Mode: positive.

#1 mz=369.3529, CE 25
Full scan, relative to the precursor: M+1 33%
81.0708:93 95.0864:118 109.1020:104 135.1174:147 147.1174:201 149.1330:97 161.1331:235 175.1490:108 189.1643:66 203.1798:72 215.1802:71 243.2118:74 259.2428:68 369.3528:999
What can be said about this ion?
[M+H-2H2O]+ of C27H48O2; a weak lead is 5-beta-cholestan-3-beta,6-beta-diol, CC(C)CCCC(C)C1CCC2C3CC(O)C4CC(O)CCC4(C)C3CCC12C or something close to it. Likely class: Steroids and steroid derivatives. (p = 0.68). It comes off at 532 s.
Structure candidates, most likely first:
Cholesterol, CC(C)CCCC(C)C1CCC2C3CC=C4CC(O)CCC4(C)C3CCC12C as [M+H-H2O]+, p=0.30
5-beta-cholestan-3-beta,6-beta-diol, CC(C)CCCC(C)C1CCC2C3CC(O)C4CC(O)CCC4(C)C3CCC12C as [M+H-2H2O]+, p=0.05
something else, p=0.65
Peaks:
369.3528 C27H45+ (precursor)
243.2118 C18H27+
215.1802 C16H23+
189.1643 C14H21+
175.1490 C13H19+
161.1331 C12H17+
149.1330 C11H17+
147.1174 C11H15+
135.1174 C10H15+
109.1020 C8H13+
95.0864 C7H11+
81.0708 C6H9+

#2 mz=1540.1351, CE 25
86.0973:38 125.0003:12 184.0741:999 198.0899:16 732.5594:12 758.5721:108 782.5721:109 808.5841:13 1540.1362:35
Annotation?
Probably PE 38:3, C43H80NO8P, as [2M+H]+. This ion alone may not settle the call. (p = 0.86). It comes off at 547 s.
Peaks:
1540.1362 C86H161N2O16P2+ (precursor)
184.0741 C5H15NO4P+

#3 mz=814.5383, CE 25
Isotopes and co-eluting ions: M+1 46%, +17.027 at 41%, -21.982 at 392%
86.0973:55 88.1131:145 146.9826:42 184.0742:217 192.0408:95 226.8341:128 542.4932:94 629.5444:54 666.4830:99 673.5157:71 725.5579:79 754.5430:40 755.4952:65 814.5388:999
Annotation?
Ion formula C45H78NNaO8P+; adduct and structure open. This scan alone may not settle the call. (p = 0.93). It comes off at 536 s.
Peaks:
814.5388 C45H78NNaO8P+ (precursor)
755.4952 C42H71NNaO7P+•
542.4932 C34H65NNaO2+
192.0408 C4H12NNaO4P+
146.9826 C2H5NaO4P+
88.1131 C5H14N+
86.0973 C5H12N+

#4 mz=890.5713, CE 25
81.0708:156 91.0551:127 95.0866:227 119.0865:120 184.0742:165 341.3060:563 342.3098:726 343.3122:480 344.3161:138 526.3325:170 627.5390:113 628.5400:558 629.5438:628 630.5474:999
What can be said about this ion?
By mass alone: 119.0865 C9H11+, 95.0866 C7H11+, 91.0551 C7H7+, 81.0708 C6H9+. No formula scored well. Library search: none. It comes off at 545 s.

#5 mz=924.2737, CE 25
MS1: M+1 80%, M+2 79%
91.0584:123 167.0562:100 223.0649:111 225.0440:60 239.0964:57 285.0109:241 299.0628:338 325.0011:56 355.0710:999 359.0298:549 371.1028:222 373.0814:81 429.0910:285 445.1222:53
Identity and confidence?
Reads as siloxane background ion. (p = 0.95). It comes off at 548 s.

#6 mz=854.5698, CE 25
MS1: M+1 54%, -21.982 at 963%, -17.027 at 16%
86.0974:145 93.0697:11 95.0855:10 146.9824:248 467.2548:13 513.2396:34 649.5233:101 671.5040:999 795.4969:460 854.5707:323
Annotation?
Ion C48H82NNaO8P+, likely [M+Na]+ of C48H82NO8P; structure open. (p = 0.85). It comes off at 531 s.
Peaks:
854.5707 C48H82NNaO8P+ (precursor)
795.4969 C45H73NaO8P+ loss of C3H9N
146.9824 C2H5NaO4P+
86.0974 C5H12N+

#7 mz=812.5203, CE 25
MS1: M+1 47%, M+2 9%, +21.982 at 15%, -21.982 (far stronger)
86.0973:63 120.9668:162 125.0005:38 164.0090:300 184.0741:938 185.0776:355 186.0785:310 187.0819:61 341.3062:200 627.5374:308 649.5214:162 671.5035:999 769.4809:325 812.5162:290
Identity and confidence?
Tentative composition C45H76NNaO8P+. (p = 0.74). It comes off at 549 s.
Peaks:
769.4809 C43H71NaO8P+ loss of C2H5N
164.0090 C2H8NNaO4P+
86.0973 C5H12N+

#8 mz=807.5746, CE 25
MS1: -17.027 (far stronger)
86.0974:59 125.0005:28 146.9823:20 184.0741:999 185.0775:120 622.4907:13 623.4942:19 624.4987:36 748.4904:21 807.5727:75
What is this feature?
Probably PC 38:6, C46H80NO8P, as [M+H]+. The selected precursor is its M+1 isotope peak. (p = 0.88). It comes off at 547 s.

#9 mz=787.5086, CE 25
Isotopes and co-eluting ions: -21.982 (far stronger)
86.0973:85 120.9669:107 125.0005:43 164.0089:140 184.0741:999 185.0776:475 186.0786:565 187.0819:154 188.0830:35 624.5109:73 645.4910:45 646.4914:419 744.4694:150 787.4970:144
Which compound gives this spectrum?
Tentative composition C43H74NNaO8P+. The selected precursor is its M+1 isotope peak. (p = 0.87). It comes off at 546 s.

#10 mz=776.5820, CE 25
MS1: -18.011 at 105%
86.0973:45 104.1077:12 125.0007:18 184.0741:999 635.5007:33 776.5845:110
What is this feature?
Probably PC 34:1;O, C42H82NO9P, as [M+H]+. (p = 0.74). It comes off at 533 s.
Peaks:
776.5845 C42H83NO9P+ (precursor)
184.0741 C5H15NO4P+
86.0973 C5H12N+

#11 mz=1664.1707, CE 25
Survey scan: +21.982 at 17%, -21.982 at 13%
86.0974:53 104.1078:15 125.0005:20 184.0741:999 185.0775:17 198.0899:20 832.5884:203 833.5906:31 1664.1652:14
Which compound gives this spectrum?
Probably PC 40:7, C48H82NO8P, as [2M+H]+. This ion alone may not settle the call. (p = 0.89). It comes off at 531 s.
Peaks:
1664.1652 C96H165N2O16P2+ (precursor)
184.0741 C5H15NO4P+
86.0974 C5H12N+

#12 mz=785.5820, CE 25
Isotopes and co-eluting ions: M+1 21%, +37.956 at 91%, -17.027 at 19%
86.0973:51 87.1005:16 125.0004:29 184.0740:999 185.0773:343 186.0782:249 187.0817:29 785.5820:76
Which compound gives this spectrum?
Tentative composition C43H82N2O8P+. This ion alone may not settle the call. (p = 0.90). It comes off at 539 s.
Peaks:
785.5820 C43H82N2O8P+ (precursor)
184.0740 C5H15NO4P+
86.0973 C5H12N+

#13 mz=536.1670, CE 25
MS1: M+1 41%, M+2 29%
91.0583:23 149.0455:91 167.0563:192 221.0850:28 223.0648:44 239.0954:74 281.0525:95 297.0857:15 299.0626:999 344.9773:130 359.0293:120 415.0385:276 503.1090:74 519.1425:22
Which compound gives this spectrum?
Reads as siloxane background ion. (p = 0.95). It comes off at 541 s.

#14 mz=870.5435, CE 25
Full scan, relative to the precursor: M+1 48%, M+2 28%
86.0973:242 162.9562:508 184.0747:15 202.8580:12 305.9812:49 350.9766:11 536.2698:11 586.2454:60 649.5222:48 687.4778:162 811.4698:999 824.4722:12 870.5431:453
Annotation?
Ion formula C48H82KNO8P+; adduct and structure open. This ion alone may not settle the call. It comes off at 529 s.

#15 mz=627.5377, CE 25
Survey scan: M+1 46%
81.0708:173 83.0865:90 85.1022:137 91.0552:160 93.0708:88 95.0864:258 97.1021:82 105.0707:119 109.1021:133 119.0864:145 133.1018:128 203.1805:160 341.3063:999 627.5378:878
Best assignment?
Ion formula C41H71O4+; adduct and structure open. (p = 0.96). It comes off at 546 s.
Peaks:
627.5378 C41H71O4+ (precursor)
203.1805 C15H23+
133.1018 C10H13+
119.0864 C9H11+
109.1021 C8H13+
105.0707 C8H9+
97.1021 C7H13+
95.0864 C7H11+
93.0708 C7H9+
91.0552 C7H7+
85.1022 C6H13+
83.0865 C6H11+
81.0708 C6H9+

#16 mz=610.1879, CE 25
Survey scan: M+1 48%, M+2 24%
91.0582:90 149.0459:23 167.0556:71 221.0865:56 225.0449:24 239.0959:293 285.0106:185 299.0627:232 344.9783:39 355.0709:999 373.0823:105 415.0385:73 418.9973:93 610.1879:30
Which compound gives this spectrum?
Reads as siloxane background ion. (p = 0.95). It comes off at 536 s.

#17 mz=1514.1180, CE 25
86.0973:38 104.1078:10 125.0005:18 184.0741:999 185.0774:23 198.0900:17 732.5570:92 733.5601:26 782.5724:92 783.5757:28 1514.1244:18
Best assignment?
Probably PC 33:1, C41H80NO8P, as [2M+Na]+. This ion alone may not settle the call. (p = 0.81). It comes off at 543 s.

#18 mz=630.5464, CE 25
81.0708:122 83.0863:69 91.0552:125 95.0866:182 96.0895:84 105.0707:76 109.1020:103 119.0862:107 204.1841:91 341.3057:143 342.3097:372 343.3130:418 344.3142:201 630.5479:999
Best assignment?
By mass alone: 119.0862 C9H11+, 109.1020 C8H13+, 105.0707 C8H9+, 95.0866 C7H11+, 91.0552 C7H7+, 83.0863 C6H11+, 81.0708 C6H9+. No formula scored well. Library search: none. It comes off at 545 s.

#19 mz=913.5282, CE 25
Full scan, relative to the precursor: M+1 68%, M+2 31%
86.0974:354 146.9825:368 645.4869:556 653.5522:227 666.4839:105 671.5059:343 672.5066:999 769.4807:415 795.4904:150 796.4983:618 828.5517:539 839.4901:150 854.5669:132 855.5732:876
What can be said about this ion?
By mass alone: 86.0974 C5H12N+. No formula scored well. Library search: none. It comes off at 530 s.

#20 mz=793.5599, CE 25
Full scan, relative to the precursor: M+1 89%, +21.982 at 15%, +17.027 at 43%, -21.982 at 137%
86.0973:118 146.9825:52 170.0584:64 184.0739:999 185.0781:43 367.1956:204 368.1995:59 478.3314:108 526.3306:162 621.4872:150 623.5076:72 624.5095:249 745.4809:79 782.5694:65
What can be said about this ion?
Tentative composition C45H79NO8P+. It comes off at 540 s.

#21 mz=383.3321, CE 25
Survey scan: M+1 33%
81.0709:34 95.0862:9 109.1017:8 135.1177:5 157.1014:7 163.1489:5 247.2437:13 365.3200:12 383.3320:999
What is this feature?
Tentatively 3,5-cholestadien-7-one, CC(C)CCCC(C)C1CCC2C3C(=O)C=C4C=CCCC4(C)C3CCC12C (C27H42O, [M+H]+). (p = 0.51). It comes off at 537 s.
Structure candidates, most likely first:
3,5-cholestadien-7-one, CC(C)CCCC(C)C1CCC2C3C(=O)C=C4C=CCCC4(C)C3CCC12C as [M+H]+, p=0.51
CC(C)CCCC(C)C1CCC2C3=CC=C4CC(=O)CCC4(C)C3CCC21C as [M+H]+, p=0.13
7-Oxocholesterol, CC(C)CCCC(C)C1CCC2C3C(=O)C=C4CC(O)CCC4(C)C3CCC12C as [M+H-H2O]+, p=0.04
CC(C)CCCC(C)C1CCC2C3C(C=O)=C4C=CCCC4(C)C3CCC12C as [M+H]+, p=0.04
something else, p=0.28
Peaks:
383.3320 C27H43O+ (precursor)
247.2437 C18H31+
163.1489 C12H19+
135.1177 C10H15+
109.1017 C8H13+
95.0862 C7H11+
81.0709 C6H9+

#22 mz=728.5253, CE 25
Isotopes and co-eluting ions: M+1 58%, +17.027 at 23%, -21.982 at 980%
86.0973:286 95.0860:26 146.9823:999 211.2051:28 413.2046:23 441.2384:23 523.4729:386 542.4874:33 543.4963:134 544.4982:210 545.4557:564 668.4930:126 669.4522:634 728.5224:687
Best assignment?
Ion C38H76NNaO8P+, likely [M+Na]+ of C38H76NO8P; structure open. (p = 0.87). It comes off at 533 s.
Peaks:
728.5224 C38H76NNaO8P+ (precursor)
669.4522 C35H67NaO8P+ loss of C3H9N
544.4982 C32H66NO5+
543.4963 C33H68O3P+
523.4729 C31H64NaO4+
146.9823 C2H5NaO4P+
86.0973 C5H12N+

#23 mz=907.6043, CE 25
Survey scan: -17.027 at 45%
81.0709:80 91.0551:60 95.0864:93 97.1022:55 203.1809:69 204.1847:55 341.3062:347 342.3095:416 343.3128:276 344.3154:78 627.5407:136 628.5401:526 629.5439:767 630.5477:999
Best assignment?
By mass alone: 97.1022 C7H13+, 95.0864 C7H11+, 91.0551 C7H7+, 81.0709 C6H9+. No formula scored well. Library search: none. It comes off at 546 s.

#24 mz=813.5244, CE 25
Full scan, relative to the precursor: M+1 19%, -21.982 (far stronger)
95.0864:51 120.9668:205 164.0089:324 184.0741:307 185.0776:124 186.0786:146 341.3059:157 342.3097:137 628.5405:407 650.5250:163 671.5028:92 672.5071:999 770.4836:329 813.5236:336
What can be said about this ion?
Tentative composition C45H76NNaO8P+. The selected precursor is its M+1 isotope peak. (p = 0.72). It comes off at 549 s.

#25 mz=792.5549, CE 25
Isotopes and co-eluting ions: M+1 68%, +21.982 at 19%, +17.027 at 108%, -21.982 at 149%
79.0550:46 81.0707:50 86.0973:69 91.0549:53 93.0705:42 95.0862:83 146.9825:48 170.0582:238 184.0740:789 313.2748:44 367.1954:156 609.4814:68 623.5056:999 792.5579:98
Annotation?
[M+H]+ of C45H78NO8P; a weak lead is PE-NMe2(22:6(4Z,7Z,10Z,13Z,16Z,19Z)/16:0), CCC=CCC=CCC=CCC=CCC=CCC=CCCC(=O)OCC(COP(=O)(O)OCCN(C)C)OC(=O)CCCCCCCCCCCCCCC or something close to it. (p = 0.52). It comes off at 540 s.
Structure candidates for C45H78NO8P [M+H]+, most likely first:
PE-NMe2(22:6(4Z,7Z,10Z,13Z,16Z,19Z)/16:0), CCC=CCC=CCC=CCC=CCC=CCC=CCCC(=O)OCC(COP(=O)(O)OCCN(C)C)OC(=O)CCCCCCCCCCCCCCC, p=0.27
PE-NMe2(16:0/22:6(4Z,7Z,10Z,13Z,16Z,19Z)), CCC=CCC=CCC=CCC=CCC=CCC=CCCC(=O)OC(COC(=O)CCCCCCCCCCCCCCC)COP(=O)(O)OCCN(C)C, p=0.21
PE-NMe2(18:3(9Z,12Z,15Z)/20:3(5Z,8Z,11Z)), CCC=CCC=CCC=CCCCCCCCC(=O)OCC(COP(=O)(O)OCCN(C)C)OC(=O)CCCC=CCC=CCC=CCCCCCCCC, p=0.05
PE-NMe2(20:3(8Z,11Z,14Z)/18:3(9Z,12Z,15Z)), CCC=CCC=CCC=CCCCCCCCC(=O)OC(COC(=O)CCCCCCC=CCC=CCC=CCCCCC)COP(=O)(O)OCCN(C)C, p=0.05
something else, p=0.42
Peaks:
792.5579 C45H79NO8P+ (precursor)
623.5056 C34H72O7P+
367.1954 C26H25NO+•
184.0740 C5H15NO4P+
170.0582 C4H13NO4P+
95.0862 C7H11+
93.0705 C7H9+
91.0549 C7H7+
86.0973 C5H12N+
81.0707 C6H9+
79.0550 C6H7+

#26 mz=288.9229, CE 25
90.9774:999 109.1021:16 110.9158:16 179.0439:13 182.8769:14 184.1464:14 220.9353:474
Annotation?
Reads as inorganic or metal-containing ion. (p = 0.65). It comes off at 537 s.

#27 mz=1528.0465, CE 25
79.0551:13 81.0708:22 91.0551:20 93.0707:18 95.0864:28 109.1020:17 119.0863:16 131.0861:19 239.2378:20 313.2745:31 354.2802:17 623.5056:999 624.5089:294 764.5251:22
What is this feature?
Ion formula C86H149N2O16P2+; adduct and structure open. This ion alone may not settle the call. Much of the strong signal is not assigned to this ion. It comes off at 543 s.

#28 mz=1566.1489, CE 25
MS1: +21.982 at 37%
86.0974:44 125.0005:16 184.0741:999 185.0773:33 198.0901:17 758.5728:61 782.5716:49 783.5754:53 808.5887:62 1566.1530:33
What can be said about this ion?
Tentative composition C86H164N2NaO16P2+. It comes off at 550 s.
Peaks:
1566.1530 C86H164N2NaO16P2+ (precursor)
86.0974 C5H12N+

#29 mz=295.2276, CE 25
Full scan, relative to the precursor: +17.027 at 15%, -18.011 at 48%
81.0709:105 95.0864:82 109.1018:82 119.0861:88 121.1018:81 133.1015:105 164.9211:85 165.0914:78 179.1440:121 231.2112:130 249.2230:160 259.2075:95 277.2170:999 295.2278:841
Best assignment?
Ion C18H31O3+, likely [M+H]+ of C18H30O3; structure open. It comes off at 534 s.

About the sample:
Sample origin: Mus musculus
Mass spectrometer: Thermo Q Exactive Plus Orbitrap
Sample metadata: material: liver; treatment: high-fat diet; genotype: wild type; method: positive mode, reversed phase C18; time: 16 weeks; chromatography: Reversed phase; ACQUITY UPLC CSH C18 (100 x 2.1mm,1.7um)
Data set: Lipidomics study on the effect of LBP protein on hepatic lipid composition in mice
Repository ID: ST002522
